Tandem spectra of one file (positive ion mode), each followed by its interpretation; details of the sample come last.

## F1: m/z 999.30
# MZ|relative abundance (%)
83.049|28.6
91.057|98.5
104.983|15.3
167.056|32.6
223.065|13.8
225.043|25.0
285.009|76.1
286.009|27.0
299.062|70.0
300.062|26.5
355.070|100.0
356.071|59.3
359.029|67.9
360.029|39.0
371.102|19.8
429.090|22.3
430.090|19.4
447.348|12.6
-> Likely siloxane background ion. Eluted at 13.1 min.

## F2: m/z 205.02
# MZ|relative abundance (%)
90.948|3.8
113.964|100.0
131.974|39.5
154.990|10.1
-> Likely inorganic or metal-containing ion. Eluted at 13.1 min.

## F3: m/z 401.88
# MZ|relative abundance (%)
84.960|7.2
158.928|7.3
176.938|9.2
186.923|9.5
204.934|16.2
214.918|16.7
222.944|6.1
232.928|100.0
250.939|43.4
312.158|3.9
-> Likely inorganic or metal-containing ion. Eluted at 13.2 min.

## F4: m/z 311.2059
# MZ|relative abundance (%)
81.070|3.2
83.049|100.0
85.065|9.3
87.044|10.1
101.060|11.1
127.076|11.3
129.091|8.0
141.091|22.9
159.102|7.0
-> By mass alone: 141.091 C8H13O2+, 87.044 C4H7O2+, 83.049 C5H7O+. Eluted at 13.4 min.

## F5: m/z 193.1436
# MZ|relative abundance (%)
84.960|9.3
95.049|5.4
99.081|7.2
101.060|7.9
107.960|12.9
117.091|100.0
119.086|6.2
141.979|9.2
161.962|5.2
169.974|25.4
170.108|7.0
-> By mass alone: 117.091 C6H13O2+. Eluted at 13.4 min.

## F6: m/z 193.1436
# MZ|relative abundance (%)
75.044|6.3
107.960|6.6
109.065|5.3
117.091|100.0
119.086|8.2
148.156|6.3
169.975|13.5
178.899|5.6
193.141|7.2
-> By mass alone: 117.091 C6H13O2+, 75.044 C3H7O2+. Eluted at 14.0 min.

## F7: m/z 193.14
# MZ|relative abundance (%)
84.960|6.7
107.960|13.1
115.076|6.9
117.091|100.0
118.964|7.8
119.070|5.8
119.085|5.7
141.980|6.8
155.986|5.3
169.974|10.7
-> By mass alone: 119.070 C5H11O3+. Eluted at 14.4 min.

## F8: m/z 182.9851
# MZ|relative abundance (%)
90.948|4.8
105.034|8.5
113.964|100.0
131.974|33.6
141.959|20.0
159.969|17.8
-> Likely inorganic or metal-containing ion. Eluted at 14.4 min.

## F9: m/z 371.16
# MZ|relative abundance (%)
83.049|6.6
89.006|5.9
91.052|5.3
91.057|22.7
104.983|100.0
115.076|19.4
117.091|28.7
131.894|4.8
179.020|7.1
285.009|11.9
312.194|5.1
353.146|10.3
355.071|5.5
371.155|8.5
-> Likely magnesium adduct ion: MgC16H29NO5S+. Eluted at 14.5 min.

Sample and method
Source given for the study: environmental samples
Mass spectrometer: Q Exactive
Preparation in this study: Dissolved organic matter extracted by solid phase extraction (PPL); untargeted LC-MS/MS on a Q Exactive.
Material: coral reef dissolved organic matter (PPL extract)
Extract: solid phase extraction PPL
Setting: coral reef incubation experiment
Data set: Coral reef DOM - REACTOME Hawaii 2017
Accession: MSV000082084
